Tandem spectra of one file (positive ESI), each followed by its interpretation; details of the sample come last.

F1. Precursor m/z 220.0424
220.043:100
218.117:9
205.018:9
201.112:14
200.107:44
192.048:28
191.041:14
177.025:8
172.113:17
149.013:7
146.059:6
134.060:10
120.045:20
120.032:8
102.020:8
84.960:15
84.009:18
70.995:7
Tentative composition C11H10NO2S+. A better scan would help confirm this. Elutes at 20.2 min.

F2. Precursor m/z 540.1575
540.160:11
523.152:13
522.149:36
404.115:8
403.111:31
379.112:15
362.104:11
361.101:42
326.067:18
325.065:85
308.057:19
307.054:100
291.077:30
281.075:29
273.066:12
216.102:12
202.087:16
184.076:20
C30H26N3O5S+; most likely C30H25N3O5S as [M+H]+. No structure assigned. Confidence 0.79. Elutes at 19.8 min.
Peak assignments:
540.160 = C30H26N3O5S+ precursor
522.149 = C30H24N3O4S+ loss of H2O
403.111 = C23H19N2O3S+
307.054 = C17H11N2O2S+
291.077 = C17H11N2O3+
281.075 = C16H13N2OS+
273.066 = C17H9N2O2+
216.102 = C13H14NO2+
202.087 = C12H12NO2+

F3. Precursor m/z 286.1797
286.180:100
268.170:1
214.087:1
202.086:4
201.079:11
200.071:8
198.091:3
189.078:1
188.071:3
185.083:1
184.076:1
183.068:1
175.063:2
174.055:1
[M+H]+ of C18H23NO2; best candidate, uncertain: 1-hydroxy-2-(non-1-en-1-yl)quinolin-4-one, CCCCCCCC=Cc1cc(=O)c2ccccc2n1O. Class: Quinolines and derivatives. Confidence 0.53. Elutes at 20.0 min.
Peak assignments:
286.180 = C18H24NO2+ precursor
268.170 = C18H22NO+ loss of H2O
214.087 = C13H12NO2+ loss of C5H12
202.086 = C12H12NO2+ loss of C6H12
201.079 = C12H11NO2+•
200.071 = C12H10NO2+ loss of C6H14
198.091 = C13H12NO+ loss of C5H12O
188.071 = C11H10NO2+ loss of C7H14
184.076 = C12H10NO+
175.063 = C10H9NO2+•
174.055 = C10H8NO2+
Structure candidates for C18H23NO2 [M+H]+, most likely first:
0.53 1-hydroxy-2-(non-1-en-1-yl)quinolin-4-one, CCCCCCCC=Cc1cc(=O)c2ccccc2n1O
0.08 CCCCCC=CCc1c(C)c(O)c2ccccc2[n+]1[O-]
0.39 something else

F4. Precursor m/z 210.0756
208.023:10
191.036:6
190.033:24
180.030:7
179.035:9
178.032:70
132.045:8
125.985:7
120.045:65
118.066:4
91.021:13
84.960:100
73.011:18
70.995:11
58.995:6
Tentative composition C10H12NO4+. Much of the strong signal is not assigned to this ion. Elutes at 19.6 min.

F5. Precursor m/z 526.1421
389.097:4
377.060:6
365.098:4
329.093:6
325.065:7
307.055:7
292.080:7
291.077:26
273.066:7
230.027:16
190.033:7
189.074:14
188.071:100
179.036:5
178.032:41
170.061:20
C29H24N3O5S+; most likely C29H23N3O5S as [M+H]+. No structure assigned. Confidence 0.79. Elutes at 20.2 min.
Peak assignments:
389.097 = C22H17N2O3S+
329.093 = C20H13N2O3+
307.055 = C17H11N2O2S+
291.077 = C17H11N2O3+
273.066 = C17H9N2O2+
230.027 = C12H8NO2S+
188.071 = C11H10NO2+
178.032 = C9H8NOS+
170.061 = C11H8NO+

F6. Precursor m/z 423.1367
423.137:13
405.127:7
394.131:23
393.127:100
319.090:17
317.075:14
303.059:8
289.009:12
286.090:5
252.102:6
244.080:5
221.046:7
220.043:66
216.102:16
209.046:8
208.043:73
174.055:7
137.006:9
Mass differences fit CH2O to 393.127. Formula candidates: C23H23N2O4S+, score 0.58. If right, neutral C23H22N2O4S, [M+H]+. Under C23H23N2O4S+: assigned ions: 405.127 C23H21N2O3S+, 393.127 C22H21N2O3S+, 319.090 C19H15N2OS+, 317.075 C19H13N2OS+, 303.059 C18H11N2OS+, 286.090 C16H16NO2S+, 252.102 C16H14NO2+, 244.080 C14H14NOS+, 220.043 C11H10NO2S+, 216.102 C13H14NO2+, 208.043 C10H10NO2S+, 174.055 C10H8NO2+, 137.006 C7H5OS+. Elutes at 20.2 min.

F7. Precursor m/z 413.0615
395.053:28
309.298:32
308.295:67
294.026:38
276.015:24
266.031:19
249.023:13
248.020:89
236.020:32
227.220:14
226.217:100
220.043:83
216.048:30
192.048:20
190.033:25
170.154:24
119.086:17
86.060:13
C20H17N2O4S2+; most likely C20H16N2O4S2 as [M+H]+. No structure assigned. Confidence 0.95. Elutes at 20.1 min.
Peak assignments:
395.053 = C20H15N2O3S2+ loss of H2O
294.026 = C13H12NO3S2+
276.015 = C13H10NO2S2+
266.031 = C12H12NO2S2+
248.020 = C12H10NOS2+
236.020 = C11H10NOS2+
220.043 = C11H10NO2S+
216.048 = C12H10NOS+
192.048 = C10H10NOS+
119.086 = C9H11+
86.060 = C4H8NO+

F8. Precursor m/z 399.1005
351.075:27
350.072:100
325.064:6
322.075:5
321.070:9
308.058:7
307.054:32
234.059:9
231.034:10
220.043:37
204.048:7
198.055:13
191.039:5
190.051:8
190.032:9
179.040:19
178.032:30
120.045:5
Tentative composition C20H19N2O5S+. Confidence 0.60. Elutes at 19.6 min.
Peak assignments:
350.072 = C19H14N2O3S+•
325.064 = C17H13N2O3S+ loss of C3H6O2
322.075 = C15H16NO5S+ loss of C5H3N
321.070 = C18H13N2O2S+ loss of C2H6O3
307.054 = C17H11N2O2S+ loss of C3H8O3
234.059 = C12H12NO2S+
220.043 = C11H10NO2S+
204.048 = C11H10NOS+
198.055 = C12H8NO2+
190.051 = C10H8NO3+
179.040 = C9H9NOS+•
178.032 = C9H8NOS+
120.045 = C7H6NO+

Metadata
Organism: Pseudomonas aeruginosa
Acquired on: maXis
Preparation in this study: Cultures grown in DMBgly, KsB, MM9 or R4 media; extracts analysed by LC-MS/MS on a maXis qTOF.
Strain: TUEPA
Medium: DMBgly
Title: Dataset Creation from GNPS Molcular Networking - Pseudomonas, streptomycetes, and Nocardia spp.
